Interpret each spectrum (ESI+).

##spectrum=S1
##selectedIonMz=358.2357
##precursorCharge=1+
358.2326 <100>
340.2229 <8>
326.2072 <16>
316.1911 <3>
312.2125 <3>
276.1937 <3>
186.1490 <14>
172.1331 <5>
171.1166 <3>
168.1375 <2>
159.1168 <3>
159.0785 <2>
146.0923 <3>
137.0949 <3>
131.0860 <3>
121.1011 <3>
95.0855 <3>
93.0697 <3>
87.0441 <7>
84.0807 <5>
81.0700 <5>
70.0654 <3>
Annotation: By mass alone: 172.1331 C9H18NO2+, 171.1166 C13H15+, 159.1168 C12H15+, 146.0923 C5H12N3O2+, 131.0860 C10H11+, 121.1011 C9H13+, 95.0855 C7H11+, 93.0697 C7H9+, 87.0441 C4H7O2+, 84.0807 C5H10N+, 81.0700 C6H9+, 70.0654 C4H8N+. Possible markers: 84.0807 (lysine or pipecolate immonium), 70.0654 (proline immonium). It comes off at 203 s.

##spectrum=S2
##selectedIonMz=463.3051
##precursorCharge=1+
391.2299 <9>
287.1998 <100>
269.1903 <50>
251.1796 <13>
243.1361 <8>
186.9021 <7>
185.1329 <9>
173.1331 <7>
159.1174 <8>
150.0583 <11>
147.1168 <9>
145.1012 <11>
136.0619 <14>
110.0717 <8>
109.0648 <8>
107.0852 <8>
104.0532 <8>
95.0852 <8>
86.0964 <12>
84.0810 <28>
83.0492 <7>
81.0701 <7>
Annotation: By mass alone: 173.1331 C13H17+, 159.1174 C12H15+, 147.1168 C11H15+, 145.1012 C11H13+, 136.0619 C5H6N5+, 109.0648 C7H9O+, 107.0852 C8H11+, 95.0852 C7H11+, 86.0964 C5H12N+, 84.0810 C5H10N+, 83.0492 C5H7O+, 81.0701 C6H9+. Possible markers: 84.0810 (lysine or pipecolate immonium). It comes off at 209 s.

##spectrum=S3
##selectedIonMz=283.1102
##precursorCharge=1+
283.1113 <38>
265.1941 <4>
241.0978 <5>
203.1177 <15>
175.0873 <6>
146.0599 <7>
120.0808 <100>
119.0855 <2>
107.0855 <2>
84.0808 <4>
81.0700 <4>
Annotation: By mass alone: 120.0808 C8H10N+. Possible markers: 120.0808 (phenylalanine immonium). Tentative formulas, best first: C13H19N2O3S+, score 0.17. It comes off at 214 s.

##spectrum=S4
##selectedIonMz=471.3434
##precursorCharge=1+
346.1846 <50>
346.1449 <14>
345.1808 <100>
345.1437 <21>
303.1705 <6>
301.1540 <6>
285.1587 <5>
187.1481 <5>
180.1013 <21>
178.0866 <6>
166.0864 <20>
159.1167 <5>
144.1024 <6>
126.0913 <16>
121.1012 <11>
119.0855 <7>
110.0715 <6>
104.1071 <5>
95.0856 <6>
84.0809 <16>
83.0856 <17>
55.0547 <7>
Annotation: By mass alone: 159.1167 C12H15+, 144.1024 C7H14NO2+, 126.0913 C7H12NO+, 121.1012 C9H13+, 119.0855 C9H11+, 110.0715 C5H8N3+, 104.1071 C5H14NO+, 95.0856 C7H11+, 84.0809 C5H10N+, 83.0856 C6H11+, 55.0547 C4H7+. Possible markers: 84.0809 (lysine or pipecolate immonium). It comes off at 221 s.

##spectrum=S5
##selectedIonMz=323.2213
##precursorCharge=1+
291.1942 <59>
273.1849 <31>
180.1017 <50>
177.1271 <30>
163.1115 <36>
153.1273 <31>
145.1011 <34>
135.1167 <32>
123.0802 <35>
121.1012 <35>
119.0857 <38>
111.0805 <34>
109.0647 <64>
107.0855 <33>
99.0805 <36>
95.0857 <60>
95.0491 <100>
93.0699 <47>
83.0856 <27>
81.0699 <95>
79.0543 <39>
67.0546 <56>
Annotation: Mass differences fit CH4O to 291.1942. By mass alone: 153.1273 C10H17O+, 145.1011 C11H13+, 135.1167 C10H15+, 123.0802 C8H11O+, 121.1012 C9H13+, 119.0857 C9H11+, 111.0805 C7H11O+, 109.0647 C7H9O+, 107.0855 C8H11+, 99.0805 C6H11O+, 95.0857 C7H11+, 95.0491 C6H7O+, 93.0699 C7H9+, 83.0856 C6H11+, 81.0699 C6H9+, 79.0543 C6H7+, 67.0546 C5H7+. It comes off at 244 s.

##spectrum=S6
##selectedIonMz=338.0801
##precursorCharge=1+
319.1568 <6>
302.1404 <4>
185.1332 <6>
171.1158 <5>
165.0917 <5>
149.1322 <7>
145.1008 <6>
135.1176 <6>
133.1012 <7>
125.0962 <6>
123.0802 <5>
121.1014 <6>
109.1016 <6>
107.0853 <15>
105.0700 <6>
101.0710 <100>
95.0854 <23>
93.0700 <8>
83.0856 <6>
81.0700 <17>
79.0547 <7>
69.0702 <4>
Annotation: Tentative formulas, best first: C15H17FN3OS2+, score 0.89. Top candidate: [M+H]+ of C15H16FN3OS2. Assuming C15H17FN3OS2+: fragments: 185.1332 C14H17+, 145.1008 C11H13+, 133.1012 C10H13+, 125.0962 C8H13O+, 123.0802 C8H11O+, 109.1016 C8H13+, 107.0853 C8H11+, 105.0700 C8H9+, 101.0710 C4H9N2O+, 95.0854 C7H11+, 93.0700 C7H9+, 83.0856 C6H11+, 81.0700 C6H9+, 69.0702 C5H9+. It comes off at 250 s.

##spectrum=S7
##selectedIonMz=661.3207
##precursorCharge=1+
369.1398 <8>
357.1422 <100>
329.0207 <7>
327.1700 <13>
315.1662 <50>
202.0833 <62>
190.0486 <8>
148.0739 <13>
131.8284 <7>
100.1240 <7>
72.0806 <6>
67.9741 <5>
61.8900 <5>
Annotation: Ion C34H46N4NaO8+, likely [M+Na]+ of C34H46N4O8; structure open. It comes off at 267 s.
Peak assignments: 72.0806 C4H10N+; 148.0739 C7H11NNaO+; 202.0833 C10H13NNaO2+; 315.1662 C13H23N4O5+; 327.1700 C19H23N2O3+; 357.1422 C17H22N2NaO5+; 369.1398 C15H21N4O7+

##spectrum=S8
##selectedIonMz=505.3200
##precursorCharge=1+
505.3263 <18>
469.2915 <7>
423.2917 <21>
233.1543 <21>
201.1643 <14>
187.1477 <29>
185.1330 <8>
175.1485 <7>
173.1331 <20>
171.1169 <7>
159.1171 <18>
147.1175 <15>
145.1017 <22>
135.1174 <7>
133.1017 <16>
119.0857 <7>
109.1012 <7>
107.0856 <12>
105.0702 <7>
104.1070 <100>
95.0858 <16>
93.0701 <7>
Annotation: By mass alone: 173.1331 C13H17+, 171.1169 C13H15+, 159.1171 C12H15+, 147.1175 C11H15+, 145.1017 C11H13+, 135.1174 C10H15+, 133.1017 C10H13+, 119.0857 C9H11+, 109.1012 C8H13+, 107.0856 C8H11+, 105.0702 C8H9+, 104.1070 C5H14NO+, 95.0858 C7H11+, 93.0701 C7H9+. Possible markers: 104.1070 (choline). Tentative formulas, best first: C27H45N4O3S+, score 0.13. It comes off at 270 s.

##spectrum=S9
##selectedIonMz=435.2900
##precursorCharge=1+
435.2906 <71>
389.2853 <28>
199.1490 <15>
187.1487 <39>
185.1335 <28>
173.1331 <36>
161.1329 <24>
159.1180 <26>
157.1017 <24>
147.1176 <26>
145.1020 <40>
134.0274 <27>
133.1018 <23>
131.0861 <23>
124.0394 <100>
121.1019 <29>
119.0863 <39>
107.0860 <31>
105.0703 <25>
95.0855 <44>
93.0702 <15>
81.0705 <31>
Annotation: Mass differences fit CH2O2 to 389.2853. By mass alone: 173.1331 C13H17+, 161.1329 C12H17+, 157.1017 C12H13+, 133.1018 C10H13+, 131.0861 C10H11+, 124.0394 C6H6NO2+, 121.1019 C9H13+, 107.0860 C8H11+, 105.0703 C8H9+, 95.0855 C7H11+, 93.0702 C7H9+, 81.0705 C6H9+. It comes off at 302 s.

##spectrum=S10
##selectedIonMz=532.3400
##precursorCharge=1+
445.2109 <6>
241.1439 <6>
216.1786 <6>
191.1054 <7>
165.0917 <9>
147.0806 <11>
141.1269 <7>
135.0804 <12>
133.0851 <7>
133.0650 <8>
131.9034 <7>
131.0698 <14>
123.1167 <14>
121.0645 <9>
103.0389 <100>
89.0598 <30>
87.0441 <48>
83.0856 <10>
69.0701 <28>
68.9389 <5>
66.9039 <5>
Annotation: By mass alone: 165.0917 C10H13O2+, 135.0804 C9H11O+, 123.1167 C9H15+, 103.0389 C4H7O3+, 89.0598 C4H9O2+, 87.0441 C4H7O2+, 83.0856 C6H11+, 69.0701 C5H9+. Possible markers: 89.0598 (polyethylene glycol unit). It comes off at 320 s.

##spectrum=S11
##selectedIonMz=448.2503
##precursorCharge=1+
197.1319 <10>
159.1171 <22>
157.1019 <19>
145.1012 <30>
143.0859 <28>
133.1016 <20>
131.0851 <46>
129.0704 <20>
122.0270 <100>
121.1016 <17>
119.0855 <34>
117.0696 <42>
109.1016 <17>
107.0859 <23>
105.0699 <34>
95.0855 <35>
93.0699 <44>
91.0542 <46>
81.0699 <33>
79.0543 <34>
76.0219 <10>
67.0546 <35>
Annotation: Best ion formula, uncertain: C25H38NO4S+. It comes off at 341 s.
Peak assignments: 67.0546 C5H7+; 76.0219 C2H6NS+; 79.0543 C6H7+; 81.0699 C6H9+; 91.0542 C7H7+; 93.0699 C7H9+; 95.0855 C7H11+; 105.0699 C8H9+; 107.0859 C8H11+; 109.1016 C8H13+; 117.0696 C9H9+; 119.0855 C9H11+; 121.1016 C9H13+; 122.0270 C3H8NO2S+; 129.0704 C10H9+; 131.0851 C10H11+; 133.1016 C10H13+; 143.0859 C11H11+; 145.1012 C11H13+; 157.1019 C12H13+; 159.1171 C12H15+; 197.1319 C15H17+

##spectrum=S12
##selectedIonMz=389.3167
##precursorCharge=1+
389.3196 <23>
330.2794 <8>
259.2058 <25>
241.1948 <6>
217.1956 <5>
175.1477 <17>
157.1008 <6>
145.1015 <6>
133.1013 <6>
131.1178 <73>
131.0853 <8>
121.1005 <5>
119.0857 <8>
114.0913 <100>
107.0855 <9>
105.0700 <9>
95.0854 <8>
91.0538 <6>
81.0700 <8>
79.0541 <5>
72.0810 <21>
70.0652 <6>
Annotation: By mass alone: 157.1008 C12H13+, 145.1015 C11H13+, 133.1013 C10H13+, 131.1178 C6H15N2O+, 131.0853 C10H11+, 121.1005 C9H13+, 119.0857 C9H11+, 114.0913 C6H12NO+, 107.0855 C8H11+, 105.0700 C8H9+, 95.0854 C7H11+, 91.0538 C7H7+, 81.0700 C6H9+, 79.0541 C6H7+, 72.0810 C4H10N+, 70.0652 C4H8N+. Tentative formulas, best first: C24H41N2O2+, score 0.46. It comes off at 342 s.

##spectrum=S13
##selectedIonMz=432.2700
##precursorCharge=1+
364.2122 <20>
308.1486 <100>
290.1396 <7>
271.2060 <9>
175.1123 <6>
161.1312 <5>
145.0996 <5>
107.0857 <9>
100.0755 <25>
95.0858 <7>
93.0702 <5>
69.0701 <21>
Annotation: By mass alone: 107.0857 C8H11+, 100.0755 C5H10NO+, 95.0858 C7H11+, 93.0702 C7H9+, 69.0701 C5H9+. It comes off at 359 s.

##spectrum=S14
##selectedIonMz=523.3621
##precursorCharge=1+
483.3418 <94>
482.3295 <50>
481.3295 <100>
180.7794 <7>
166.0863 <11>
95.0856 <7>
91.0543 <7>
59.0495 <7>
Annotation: Best ion formula, uncertain: C30H51O7+. This scan alone may not settle the call. Some main peaks are unassigned, so the spectrum may be mixed. It comes off at 364 s.

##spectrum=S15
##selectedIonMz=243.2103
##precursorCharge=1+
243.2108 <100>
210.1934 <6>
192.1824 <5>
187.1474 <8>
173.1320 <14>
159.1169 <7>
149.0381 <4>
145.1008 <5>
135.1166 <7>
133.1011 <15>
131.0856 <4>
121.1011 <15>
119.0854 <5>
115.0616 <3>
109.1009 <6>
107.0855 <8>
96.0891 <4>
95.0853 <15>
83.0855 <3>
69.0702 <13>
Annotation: The ion is C18H27+. This scan alone may not settle the call. It comes off at 479 s.
Peak assignments: 69.0702 C5H9+; 83.0855 C6H11+; 95.0853 C7H11+; 107.0855 C8H11+; 109.1009 C8H13+; 119.0854 C9H11+; 121.1011 C9H13+; 131.0856 C10H11+; 133.1011 C10H13+; 135.1166 C10H15+; 145.1008 C11H13+ (loss of C7H14); 159.1169 C12H15+ (loss of C6H12); 173.1320 C13H17+ (loss of C5H10); 187.1474 C14H19+ (loss of C4H8); 243.2108 C18H27+ precursor

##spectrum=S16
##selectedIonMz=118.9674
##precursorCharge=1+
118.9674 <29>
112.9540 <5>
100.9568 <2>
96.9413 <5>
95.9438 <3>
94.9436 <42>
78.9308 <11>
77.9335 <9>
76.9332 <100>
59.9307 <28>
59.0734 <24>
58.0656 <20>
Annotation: Reads as inorganic or metal-containing ion. It comes off at 714 s.

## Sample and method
Organism: Mus musculus
Acquired on: Q Exactive
Run details: latitude and longitude as deposited: 42.06 N, 87.67 W; treatment: BBS (control); strain: C57BL/6N; sleep: ad libitum; time: surgery; material: stool; extract: methanol-water (1:1); method: C18 reverse phase, positive mode, Q Exactive
Dataset: ONR Primary - Stool
